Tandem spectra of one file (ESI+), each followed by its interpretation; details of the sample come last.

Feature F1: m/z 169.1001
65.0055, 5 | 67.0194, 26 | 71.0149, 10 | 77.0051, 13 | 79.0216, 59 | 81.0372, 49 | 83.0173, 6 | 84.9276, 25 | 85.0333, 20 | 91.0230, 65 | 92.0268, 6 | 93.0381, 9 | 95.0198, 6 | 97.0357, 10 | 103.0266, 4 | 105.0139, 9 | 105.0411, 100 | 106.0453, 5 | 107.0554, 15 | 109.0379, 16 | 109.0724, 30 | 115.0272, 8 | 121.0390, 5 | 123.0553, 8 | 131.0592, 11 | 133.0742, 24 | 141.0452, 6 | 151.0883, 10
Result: Precursor loses H2O to 151.0883. Retention time: 161 s.

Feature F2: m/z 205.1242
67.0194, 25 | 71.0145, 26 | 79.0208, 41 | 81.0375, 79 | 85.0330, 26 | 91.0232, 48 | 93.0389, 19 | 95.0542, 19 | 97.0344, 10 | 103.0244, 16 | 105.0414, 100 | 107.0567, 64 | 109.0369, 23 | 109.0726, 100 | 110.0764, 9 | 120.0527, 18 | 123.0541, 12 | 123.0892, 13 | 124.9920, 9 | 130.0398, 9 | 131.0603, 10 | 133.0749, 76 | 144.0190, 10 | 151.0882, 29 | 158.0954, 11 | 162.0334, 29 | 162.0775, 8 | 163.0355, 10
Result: No confident match or formula. Retention time: 163 s.

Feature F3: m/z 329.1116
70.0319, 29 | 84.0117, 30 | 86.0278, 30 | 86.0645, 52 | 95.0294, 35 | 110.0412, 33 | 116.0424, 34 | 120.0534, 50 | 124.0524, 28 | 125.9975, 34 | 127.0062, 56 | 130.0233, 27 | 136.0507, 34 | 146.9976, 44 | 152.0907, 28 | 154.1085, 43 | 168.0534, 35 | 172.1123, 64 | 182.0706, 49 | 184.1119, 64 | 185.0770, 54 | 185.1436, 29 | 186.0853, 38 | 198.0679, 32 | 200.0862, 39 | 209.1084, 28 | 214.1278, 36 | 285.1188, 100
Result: Low-mass fragments fit 172.1123 C12H14N+, 154.1085 C6H12N5+. Retention time: 135 s.

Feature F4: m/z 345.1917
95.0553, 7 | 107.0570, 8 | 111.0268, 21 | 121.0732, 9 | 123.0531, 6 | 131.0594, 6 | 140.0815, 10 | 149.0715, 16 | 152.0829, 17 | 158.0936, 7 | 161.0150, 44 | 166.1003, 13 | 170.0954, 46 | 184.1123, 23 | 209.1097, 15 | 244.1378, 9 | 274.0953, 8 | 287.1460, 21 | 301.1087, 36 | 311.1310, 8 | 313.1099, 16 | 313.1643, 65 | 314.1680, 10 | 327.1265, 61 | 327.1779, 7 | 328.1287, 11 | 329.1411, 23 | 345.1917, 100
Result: Precursor loses CH4O to 313.1643. Low-mass fragments fit 140.0815 C6H10N3O+. Retention time: 156 s.

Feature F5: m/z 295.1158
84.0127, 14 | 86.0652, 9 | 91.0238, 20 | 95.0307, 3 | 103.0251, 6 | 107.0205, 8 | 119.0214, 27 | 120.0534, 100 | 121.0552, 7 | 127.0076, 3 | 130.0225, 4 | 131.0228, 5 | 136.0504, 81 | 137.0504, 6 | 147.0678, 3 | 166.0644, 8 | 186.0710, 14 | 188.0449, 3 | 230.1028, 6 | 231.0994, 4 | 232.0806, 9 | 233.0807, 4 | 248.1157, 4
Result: Unknown. Retention time: 92 s.

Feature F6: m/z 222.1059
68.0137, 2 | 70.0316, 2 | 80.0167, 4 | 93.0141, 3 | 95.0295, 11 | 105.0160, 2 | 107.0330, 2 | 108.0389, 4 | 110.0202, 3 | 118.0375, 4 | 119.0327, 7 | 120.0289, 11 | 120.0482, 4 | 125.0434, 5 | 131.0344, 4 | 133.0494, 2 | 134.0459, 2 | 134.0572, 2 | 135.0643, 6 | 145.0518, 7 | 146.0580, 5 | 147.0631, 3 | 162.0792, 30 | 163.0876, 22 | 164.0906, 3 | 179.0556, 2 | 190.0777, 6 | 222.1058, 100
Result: Low-mass fragments fit 107.0330 C3H7O4+. Retention time: 132 s.

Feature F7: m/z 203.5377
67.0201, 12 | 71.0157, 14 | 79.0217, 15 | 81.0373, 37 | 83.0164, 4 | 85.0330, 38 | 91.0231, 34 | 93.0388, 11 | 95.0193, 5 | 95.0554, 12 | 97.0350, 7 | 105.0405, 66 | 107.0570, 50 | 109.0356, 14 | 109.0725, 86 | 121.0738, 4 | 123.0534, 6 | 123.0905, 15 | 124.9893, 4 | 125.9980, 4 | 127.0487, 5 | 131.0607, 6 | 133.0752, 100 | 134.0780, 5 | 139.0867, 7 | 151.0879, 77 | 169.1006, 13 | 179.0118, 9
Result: No confident match or formula. Retention time: 162 s.

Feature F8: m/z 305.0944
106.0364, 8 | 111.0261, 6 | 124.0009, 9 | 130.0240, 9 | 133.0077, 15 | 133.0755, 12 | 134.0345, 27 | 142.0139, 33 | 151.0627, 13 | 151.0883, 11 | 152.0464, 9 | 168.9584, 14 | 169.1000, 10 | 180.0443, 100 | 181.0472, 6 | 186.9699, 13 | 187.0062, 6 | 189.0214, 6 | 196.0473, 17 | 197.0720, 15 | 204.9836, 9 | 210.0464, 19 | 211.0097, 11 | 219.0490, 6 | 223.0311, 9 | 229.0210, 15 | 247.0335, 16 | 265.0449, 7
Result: Likely calcium adduct ion: CaC9H21N4O3S+. Retention time: 154 s.

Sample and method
Organism: Stereopsis humphreyi
MS platform: impact HD
Sample: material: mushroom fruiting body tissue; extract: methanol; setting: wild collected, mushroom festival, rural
Project: Mount Pisgah Mushrooms 2019 Samples
